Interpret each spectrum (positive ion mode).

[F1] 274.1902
274.191 (999)(C16H24N3O+ (precursor)) 109.064 (231)(C7H9O+ loss of C9H15N3) 105.070 (114)(C8H9+ loss of C8H15N3O) 232.927 (73) 211.169 (47) 232.098 (39) 250.937 (34) 124.087 (33)(C6H10N3+ loss of C10H14O) 256.131 (33) 239.126 (33) 151.111 (30)(C10H15O+ loss of C6H9N3) 175.148 (28)(C13H19+ loss of C3H5N3O) 144.101 (28) 95.085 (27)(C7H11+ loss of C9H13N3O) 97.064 (25)(C6H9O+ loss of C10H15N3) 82.065 (21)(C5H8N+ loss of C11H16N2O) 232.059 (21)
-> Best ion formula, uncertain: C16H24N3O+. Another ion of the same compound would help confirm this. Confidence 0.62. Retention 3.1 min.

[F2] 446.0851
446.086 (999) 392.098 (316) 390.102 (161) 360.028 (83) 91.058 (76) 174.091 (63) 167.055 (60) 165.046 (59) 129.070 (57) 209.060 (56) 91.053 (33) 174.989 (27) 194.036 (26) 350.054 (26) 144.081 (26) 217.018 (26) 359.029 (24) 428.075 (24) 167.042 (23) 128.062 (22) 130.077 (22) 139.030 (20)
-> By mass alone: 144.081 C10H10N+, 129.070 C10H9+. Retention 6.1 min.

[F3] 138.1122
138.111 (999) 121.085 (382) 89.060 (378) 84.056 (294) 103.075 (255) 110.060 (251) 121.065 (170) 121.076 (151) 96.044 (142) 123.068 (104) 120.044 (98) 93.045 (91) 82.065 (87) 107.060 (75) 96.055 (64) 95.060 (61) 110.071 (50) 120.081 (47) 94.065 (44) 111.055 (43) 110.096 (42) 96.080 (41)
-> Precursor loses NH3 to 121.085, H2O + NH3 to 103.075. By mass alone: 121.085 C5H13O3+. Retention 0.5 min.

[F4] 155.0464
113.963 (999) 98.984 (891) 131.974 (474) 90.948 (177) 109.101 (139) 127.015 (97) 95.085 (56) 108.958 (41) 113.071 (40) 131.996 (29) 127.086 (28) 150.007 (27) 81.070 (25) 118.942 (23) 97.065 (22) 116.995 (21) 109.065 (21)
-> Best ion formula, uncertain: C4H12O4P+. Possibly formed in the source. Much of the strong signal is not assigned to this ion. Retention 2.6 min.

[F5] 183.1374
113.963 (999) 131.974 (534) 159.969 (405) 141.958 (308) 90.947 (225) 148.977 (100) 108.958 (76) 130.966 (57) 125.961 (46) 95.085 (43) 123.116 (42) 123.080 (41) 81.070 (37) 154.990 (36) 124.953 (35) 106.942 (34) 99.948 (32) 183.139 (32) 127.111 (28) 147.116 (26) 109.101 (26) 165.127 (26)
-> C11H19O2+; most likely C11H18O2 as [M+H]+. No structure assigned. Much of the strong signal is not assigned to this ion. Retention 3.6 min.

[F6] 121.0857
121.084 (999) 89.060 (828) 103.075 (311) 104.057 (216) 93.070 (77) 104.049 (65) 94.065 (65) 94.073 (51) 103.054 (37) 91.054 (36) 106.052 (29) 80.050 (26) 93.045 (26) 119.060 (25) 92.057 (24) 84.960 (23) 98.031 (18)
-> Tentative formulas, best first: C5H13O3+ 0.86. Top candidate: [M+H]+ of C5H12O3. Under C5H13O3+: assigned ions: 103.075 C5H11O2+, 89.060 C4H9O2+. Precursor loses H2O to 103.075, CH4O to 89.060. Retention 0.5 min.

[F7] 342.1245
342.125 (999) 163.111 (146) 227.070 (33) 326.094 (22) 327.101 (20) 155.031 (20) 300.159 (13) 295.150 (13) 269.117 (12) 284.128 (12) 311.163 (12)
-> Tentative formulas, best first: C20H21ClNO2+ 0.56; C19H21NO3P+ 0.08. Top candidate: [M+H]+ of C20H20ClNO2. Under C20H21ClNO2+: fragments: 326.094 C19H17ClNO2+, 163.111 C11H15O+. Retention 3.4 min.

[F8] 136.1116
91.054 (999)(C7H7+ loss of C2H7N) 136.112 (190)(C9H14N+ (precursor))
-> The ion is C9H14N+. A better scan would help confirm this. Confidence 0.98. Retention 9.8 min.

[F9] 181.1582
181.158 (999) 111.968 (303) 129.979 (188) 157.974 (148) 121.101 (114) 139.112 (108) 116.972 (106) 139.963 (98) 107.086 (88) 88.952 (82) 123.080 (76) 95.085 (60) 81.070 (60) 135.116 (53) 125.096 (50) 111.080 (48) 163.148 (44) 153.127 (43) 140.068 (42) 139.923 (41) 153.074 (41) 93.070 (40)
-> The ion is C12H21O+. Retention 4.8 min.

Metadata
Sample origin: Homo sapiens
MS platform: Q Exactive
Method: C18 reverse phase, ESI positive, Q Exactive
Material: tooth powder
Clinical group: no disease reported
Extract: methanol-water (1:1)
Dataset: phase2 1000 teeth
